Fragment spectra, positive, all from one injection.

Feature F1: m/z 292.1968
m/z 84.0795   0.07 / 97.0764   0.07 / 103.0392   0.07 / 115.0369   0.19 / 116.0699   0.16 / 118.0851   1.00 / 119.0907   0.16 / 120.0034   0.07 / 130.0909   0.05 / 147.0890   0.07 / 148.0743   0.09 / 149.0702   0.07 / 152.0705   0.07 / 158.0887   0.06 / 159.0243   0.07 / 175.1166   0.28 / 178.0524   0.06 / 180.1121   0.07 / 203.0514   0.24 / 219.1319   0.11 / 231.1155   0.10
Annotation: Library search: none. No formula scored well. Small ions: 118.0851 C5H12NO2+, 116.0699 C5H10NO2+, 103.0392 C4H7O3+, 97.0764 C5H9N2+, 84.0795 C5H10N+. Elutes at 17 s.

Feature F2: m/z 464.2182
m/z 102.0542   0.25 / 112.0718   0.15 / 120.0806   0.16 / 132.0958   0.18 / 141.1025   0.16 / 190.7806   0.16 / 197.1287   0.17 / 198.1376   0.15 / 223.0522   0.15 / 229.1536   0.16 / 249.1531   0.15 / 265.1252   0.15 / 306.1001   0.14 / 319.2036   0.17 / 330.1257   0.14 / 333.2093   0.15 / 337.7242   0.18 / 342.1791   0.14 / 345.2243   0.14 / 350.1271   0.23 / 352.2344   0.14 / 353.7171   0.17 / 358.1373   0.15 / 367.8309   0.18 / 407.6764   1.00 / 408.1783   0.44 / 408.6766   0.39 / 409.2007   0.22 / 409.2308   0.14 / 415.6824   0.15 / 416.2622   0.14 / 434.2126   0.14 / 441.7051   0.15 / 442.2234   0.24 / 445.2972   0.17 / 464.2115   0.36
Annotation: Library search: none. No formula scored well. Small ions: 120.0806 C8H10N+, 102.0542 C4H8NO2+. Elutes at 262 s.

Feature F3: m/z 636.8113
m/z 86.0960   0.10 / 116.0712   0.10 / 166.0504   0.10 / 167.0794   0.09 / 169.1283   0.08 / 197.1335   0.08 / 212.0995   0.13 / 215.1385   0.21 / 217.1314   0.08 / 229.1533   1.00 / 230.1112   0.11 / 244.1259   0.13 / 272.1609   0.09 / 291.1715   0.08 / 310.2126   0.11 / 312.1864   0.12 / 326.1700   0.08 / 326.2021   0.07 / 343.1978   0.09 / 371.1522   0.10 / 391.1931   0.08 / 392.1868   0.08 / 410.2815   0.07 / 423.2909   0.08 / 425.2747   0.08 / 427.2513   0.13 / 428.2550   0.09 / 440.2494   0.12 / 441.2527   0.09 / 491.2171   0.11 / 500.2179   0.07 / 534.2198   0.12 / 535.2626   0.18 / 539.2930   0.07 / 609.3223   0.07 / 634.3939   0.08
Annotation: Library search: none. No formula scored well. Small ions: 116.0712 C5H10NO2+, 86.0960 C5H12N+. Elutes at 249 s.

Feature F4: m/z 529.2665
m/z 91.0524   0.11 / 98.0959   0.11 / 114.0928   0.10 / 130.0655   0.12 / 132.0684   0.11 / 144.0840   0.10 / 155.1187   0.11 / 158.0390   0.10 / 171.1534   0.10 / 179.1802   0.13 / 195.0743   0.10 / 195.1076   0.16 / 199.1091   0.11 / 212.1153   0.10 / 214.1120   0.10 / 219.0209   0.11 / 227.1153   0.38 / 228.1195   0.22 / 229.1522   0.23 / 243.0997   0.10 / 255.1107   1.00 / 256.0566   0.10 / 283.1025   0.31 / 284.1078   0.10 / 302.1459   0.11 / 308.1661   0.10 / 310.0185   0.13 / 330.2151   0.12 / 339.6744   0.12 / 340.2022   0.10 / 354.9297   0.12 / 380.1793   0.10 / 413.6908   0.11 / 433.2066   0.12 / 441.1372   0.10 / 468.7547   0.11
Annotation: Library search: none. No formula scored well. Small ions: 155.1187 C8H15N2O+, 130.0655 C9H8N+, 98.0959 C6H12N+. Elutes at 283 s.

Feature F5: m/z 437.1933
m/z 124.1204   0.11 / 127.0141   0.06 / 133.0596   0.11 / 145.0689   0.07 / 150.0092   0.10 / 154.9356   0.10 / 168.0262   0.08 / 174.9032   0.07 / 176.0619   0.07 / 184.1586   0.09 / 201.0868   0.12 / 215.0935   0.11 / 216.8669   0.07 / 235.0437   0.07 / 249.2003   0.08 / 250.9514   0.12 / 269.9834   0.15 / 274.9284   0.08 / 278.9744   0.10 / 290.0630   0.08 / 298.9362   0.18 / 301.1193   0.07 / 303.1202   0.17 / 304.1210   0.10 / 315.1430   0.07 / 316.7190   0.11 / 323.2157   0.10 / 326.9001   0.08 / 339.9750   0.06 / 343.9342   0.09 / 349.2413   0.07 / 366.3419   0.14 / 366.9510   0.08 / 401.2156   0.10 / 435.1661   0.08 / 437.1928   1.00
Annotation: The ion is C24H30NaO6+. This ion alone may not settle the call. Elutes at 366 s.

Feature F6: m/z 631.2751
m/z 84.0416   0.10 / 129.1010   0.14 C6H13N2O+ / 155.0742   0.11 / 166.0520   0.11 C5H12NO3S+ / 175.0295   0.11 / 181.0973   0.20 C9H13N2O2+ / 182.1167   0.10 C10H16NO2+ / 195.1105   0.11 / 199.1085   0.22 C9H15N2O3+ / 200.1070   0.20 C13H14NO+ / 202.2245   0.11 / 219.1358   0.10 / 224.1969   0.11 / 240.1306   0.19 / 244.1257   0.20 C5H18N5O6+ / 263.1052   1.00 / 265.0995   0.11 / 276.0437   0.10 / 281.0869   0.13 / 302.1344   0.22 C12H20N3O6+ / 313.1136   0.11 / 313.1875   0.10 / 345.2221   0.10 / 352.2160   0.13 / 353.0672   0.11 / 355.1996   0.10 / 370.2180   0.11 / 392.1466   0.16 / 446.1790   0.11 / 483.0529   0.10 / 501.2381   0.13 C22H37N4O7S+ / 536.2385   0.10 C21H38N5O9S+ / 567.2588   0.11 C25H39N6O7S+ / 567.3168   0.10 / 613.2640   0.11 C26H41N6O9S+ / 631.2834   0.14
Annotation: Ion C26H43N6O10S+, likely [M+H]+ of C26H42N6O10S; structure open. Class: Polypeptides. This scan alone may not settle the call. (p = 0.84). Elutes at 144 s.
Ranked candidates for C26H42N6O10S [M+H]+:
- 19% CS(=O)CCC(NC(=O)C1CCCN1C(=O)C(CCC(=O)O)NC(=O)C(CCCCN)NC(=O)C1CCC(=O)N1)C(=O)O (in silico)
- 81% other

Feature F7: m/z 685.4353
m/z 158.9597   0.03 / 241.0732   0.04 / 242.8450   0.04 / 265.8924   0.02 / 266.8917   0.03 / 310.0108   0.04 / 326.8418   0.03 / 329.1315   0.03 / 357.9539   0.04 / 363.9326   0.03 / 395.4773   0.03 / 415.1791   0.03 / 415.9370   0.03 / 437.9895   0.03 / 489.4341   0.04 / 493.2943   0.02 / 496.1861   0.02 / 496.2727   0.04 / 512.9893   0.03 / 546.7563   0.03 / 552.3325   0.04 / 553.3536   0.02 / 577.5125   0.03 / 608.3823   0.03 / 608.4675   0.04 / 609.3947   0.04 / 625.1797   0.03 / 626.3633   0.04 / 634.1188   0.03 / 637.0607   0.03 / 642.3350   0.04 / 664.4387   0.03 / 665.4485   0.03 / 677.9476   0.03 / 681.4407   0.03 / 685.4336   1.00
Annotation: The ion is C42H63NaO4P+. This ion alone may not settle the call. Elutes at 492 s.

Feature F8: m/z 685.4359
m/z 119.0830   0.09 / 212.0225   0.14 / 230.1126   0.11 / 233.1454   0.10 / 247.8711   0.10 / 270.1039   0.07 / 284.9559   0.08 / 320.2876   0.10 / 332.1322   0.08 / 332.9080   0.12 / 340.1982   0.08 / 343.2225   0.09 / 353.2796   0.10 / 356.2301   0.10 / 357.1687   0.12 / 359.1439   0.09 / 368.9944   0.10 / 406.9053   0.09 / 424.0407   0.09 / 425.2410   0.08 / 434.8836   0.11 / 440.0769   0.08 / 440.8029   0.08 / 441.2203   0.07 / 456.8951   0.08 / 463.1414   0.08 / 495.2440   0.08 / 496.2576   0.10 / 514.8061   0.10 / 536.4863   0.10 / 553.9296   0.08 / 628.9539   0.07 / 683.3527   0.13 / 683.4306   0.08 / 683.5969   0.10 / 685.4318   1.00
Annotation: Ion formula probably C42H63NaO4P+. This ion alone may not settle the call. Elutes at 463 s.

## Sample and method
Species named by the depositors: Homo sapiens
Acquired on: maXis
Preparation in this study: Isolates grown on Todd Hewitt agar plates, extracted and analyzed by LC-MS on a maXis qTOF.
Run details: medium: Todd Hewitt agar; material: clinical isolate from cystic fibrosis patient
Study: CF Strains Todd Hewitt Agar
